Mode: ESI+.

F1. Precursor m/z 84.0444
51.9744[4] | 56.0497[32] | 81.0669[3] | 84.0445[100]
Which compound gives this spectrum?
C4H6NO+; most likely C4H5NO as [M+H]+. No structure assigned. Elutes at 10.9 min. CE 57.
Fragment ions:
  84.0445: C4H6NO+ (precursor)
  56.0497: C3H6N+ loss of CO

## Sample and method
MS platform: Thermo Q Exactive HF hybrid Orbitrap
Run type: blank
Study: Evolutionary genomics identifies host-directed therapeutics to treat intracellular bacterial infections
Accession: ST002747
